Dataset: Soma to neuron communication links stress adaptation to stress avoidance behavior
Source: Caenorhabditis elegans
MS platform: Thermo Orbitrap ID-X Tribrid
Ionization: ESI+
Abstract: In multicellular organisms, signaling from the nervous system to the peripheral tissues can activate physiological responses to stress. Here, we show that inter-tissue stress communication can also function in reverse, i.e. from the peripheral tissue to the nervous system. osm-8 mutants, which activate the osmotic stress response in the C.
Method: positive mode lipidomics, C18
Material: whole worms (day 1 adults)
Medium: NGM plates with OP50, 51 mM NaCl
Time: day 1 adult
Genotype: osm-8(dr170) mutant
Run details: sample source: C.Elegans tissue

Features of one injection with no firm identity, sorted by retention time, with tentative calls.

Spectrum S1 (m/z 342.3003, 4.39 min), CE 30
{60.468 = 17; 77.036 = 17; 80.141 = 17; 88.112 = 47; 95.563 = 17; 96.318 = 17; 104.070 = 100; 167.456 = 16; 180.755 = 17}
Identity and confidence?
Composition C20H40NO3+; not identified further.
Peaks: m/z 88.112 C5H14N+ | m/z 104.070 C4H10NO2+

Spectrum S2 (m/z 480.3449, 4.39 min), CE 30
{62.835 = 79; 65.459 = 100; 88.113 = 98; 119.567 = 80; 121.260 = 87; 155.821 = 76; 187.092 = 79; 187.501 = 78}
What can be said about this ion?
Composition C24H51NO6P+; not identified further. A better scan would help confirm this. Much of the strong signal is not assigned to this ion. The spectrum may be mixed.

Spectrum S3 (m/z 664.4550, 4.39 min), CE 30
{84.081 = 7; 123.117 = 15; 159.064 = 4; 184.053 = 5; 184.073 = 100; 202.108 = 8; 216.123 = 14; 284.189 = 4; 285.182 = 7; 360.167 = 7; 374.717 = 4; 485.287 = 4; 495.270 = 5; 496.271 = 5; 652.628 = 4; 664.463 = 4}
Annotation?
Likely the lipid PS O-28:1 (C34H66NO9P, [M+H]+). The spectrum may be mixed.
Peaks: m/z 84.081 C5H10N+ | m/z 123.117 C9H15+ | m/z 159.064 C7H11O4+ | m/z 184.073 C5H15NO4P+ | m/z 202.108 C9H16NO4+ | m/z 216.123 C10H18NO4+ | m/z 285.182 C12H30O5P+ | m/z 485.287 C22H46O9P+ | m/z 495.270 C23H44O9P+

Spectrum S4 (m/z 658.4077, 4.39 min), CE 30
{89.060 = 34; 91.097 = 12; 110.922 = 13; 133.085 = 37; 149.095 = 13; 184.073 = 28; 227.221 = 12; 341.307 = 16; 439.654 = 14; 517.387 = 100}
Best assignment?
Tentative composition C34H61NO9P+. This ion alone may not settle the call.
Peaks: m/z 149.095 C10H13O+ | m/z 184.073 C5H15NO4P+ | m/z 341.307 C24H39N+• | m/z 517.387 C32H53O5+

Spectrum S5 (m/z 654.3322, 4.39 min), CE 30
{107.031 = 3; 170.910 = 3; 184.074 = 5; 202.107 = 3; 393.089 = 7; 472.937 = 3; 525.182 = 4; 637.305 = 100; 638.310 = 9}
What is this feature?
Tentative formulas, best first: C39H45FN3O5+ 0.11. Mass differences fit NH3 to 637.305.

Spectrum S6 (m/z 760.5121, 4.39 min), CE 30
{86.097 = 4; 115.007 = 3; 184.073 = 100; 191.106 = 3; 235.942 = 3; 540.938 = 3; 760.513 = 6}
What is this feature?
A weak lead: PS 34:2, C40H74NO10P, [M+H]+.
Peaks: m/z 184.073 C5H15NO4P+ | m/z 760.513 C40H75NO10P+ (precursor)

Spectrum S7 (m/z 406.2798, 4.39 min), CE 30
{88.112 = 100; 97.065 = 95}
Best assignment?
Tentative composition C20H40NO7+. A better scan would help confirm this. The spectrum may be mixed.
Peaks: m/z 88.112 C5H14N+ | m/z 97.065 C6H9O+

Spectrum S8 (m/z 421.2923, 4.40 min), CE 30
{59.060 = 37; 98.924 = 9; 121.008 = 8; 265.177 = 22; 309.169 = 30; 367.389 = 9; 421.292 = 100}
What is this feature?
Tentative composition C23H42NaO5+. This ion alone may not settle the call. The spectrum may be mixed.

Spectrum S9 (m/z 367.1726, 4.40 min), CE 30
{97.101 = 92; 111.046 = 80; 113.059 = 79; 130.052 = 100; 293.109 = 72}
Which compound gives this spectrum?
Composition C17H28NaO7+; not identified further. This ion alone may not settle the call. Much of the strong signal is not assigned to this ion. The spectrum may be mixed.

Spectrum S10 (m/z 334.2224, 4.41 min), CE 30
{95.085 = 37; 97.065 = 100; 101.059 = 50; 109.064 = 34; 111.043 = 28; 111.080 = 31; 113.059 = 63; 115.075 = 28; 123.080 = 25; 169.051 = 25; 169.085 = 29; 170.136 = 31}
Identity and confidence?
Ion C16H32NO6+, likely [M+NH4]+ of C16H28O6; structure open. The spectrum may be mixed.
Peaks: m/z 95.085 C7H11+ | m/z 97.065 C6H9O+ | m/z 101.059 C5H9O2+ | m/z 109.064 C7H9O+ | m/z 111.080 C7H11O+ | m/z 113.059 C6H9O2+ | m/z 115.075 C6H11O2+ | m/z 123.080 C8H11O+ | m/z 169.085 C9H13O3+

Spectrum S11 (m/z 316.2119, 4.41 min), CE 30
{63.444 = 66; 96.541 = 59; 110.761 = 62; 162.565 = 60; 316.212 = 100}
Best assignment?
Tentative composition C16H30NO5+. A better scan would help confirm this. Much of the strong signal is not assigned to this ion.

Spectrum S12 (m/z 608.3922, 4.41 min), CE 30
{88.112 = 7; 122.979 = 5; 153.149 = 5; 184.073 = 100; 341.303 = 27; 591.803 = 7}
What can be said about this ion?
A weak lead: PC 22:1;O, C30H59NO9P, [M]+. The spectrum may be mixed.
Peaks: m/z 88.112 C5H14N+ | m/z 184.073 C5H15NO4P+

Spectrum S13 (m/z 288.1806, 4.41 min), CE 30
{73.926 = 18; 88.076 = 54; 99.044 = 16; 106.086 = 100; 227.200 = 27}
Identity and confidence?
Composition C14H26NO5+; not identified further. A better scan would help confirm this. The spectrum may be mixed.
Possible structures for C14H25NO5 [M+H]+ (probability): O=C(O)CC1(CC(=O)N(CCO)CCO)CCCCC1 28% | something else 72%
Peaks: m/z 88.076 C4H10NO+ | m/z 99.044 C5H7O2+ | m/z 106.086 C4H12NO2+

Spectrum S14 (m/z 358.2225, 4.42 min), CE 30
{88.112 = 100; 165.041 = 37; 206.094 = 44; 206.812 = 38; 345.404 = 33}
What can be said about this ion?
Tentative composition C18H32NO6+. This ion alone may not settle the call. The spectrum may be mixed.
Peaks: m/z 88.112 C5H14N+ | m/z 165.041 C8H7NO3+•

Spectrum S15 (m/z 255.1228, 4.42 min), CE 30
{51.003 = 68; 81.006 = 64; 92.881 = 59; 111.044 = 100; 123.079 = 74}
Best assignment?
Tentative composition C13H19O5+. This ion alone may not settle the call. Much of the strong signal is not assigned to this ion. The spectrum may be mixed.

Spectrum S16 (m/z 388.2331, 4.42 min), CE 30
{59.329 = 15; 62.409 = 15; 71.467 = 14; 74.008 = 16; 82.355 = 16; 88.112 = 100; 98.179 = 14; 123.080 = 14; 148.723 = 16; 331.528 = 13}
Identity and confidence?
Tentative composition C19H34NO7+. This ion alone may not settle the call. Much of the strong signal is not assigned to this ion. The spectrum may be mixed.

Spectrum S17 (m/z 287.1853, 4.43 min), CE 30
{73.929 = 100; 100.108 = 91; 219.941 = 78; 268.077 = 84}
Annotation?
Tentative composition C15H27O5+. This ion alone may not settle the call. Much of the strong signal is not assigned to this ion.

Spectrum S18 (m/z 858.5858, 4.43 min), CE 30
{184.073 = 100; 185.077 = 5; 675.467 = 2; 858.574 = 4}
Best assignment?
Tentative composition C46H85NO11P+. Class: Glycerophospholipids.
Peaks: m/z 184.073 C5H15NO4P+

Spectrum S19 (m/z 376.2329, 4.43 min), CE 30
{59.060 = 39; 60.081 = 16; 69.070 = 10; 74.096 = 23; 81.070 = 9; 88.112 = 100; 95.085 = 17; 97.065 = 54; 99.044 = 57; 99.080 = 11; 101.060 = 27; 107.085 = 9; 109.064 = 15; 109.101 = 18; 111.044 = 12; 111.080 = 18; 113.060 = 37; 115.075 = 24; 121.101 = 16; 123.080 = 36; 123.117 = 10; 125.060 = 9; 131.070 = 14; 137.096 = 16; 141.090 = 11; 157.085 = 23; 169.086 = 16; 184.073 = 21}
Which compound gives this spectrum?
Tentative composition C18H34NO7+.
Peaks: m/z 69.070 C5H9+ | m/z 81.070 C6H9+ | m/z 95.085 C7H11+ | m/z 97.065 C6H9O+ | m/z 99.044 C5H7O2+ | m/z 99.080 C6H11O+ | m/z 101.060 C5H9O2+ | m/z 107.085 C8H11+ | m/z 109.064 C7H9O+ | m/z 109.101 C8H13+ | m/z 111.044 C6H7O2+ | m/z 111.080 C7H11O+ | m/z 113.060 C6H9O2+ | m/z 115.075 C6H11O2+ | m/z 121.101 C9H13+ | m/z 123.080 C8H11O+ | m/z 123.117 C9H15+ | m/z 125.060 C7H9O2+ | m/z 131.070 C6H11O3+ | m/z 137.096 C9H13O+ | m/z 141.090 C8H13O2+ | m/z 157.085 C8H13O3+ | m/z 169.086 C9H13O3+ | m/z 184.073 C9H12O4+•
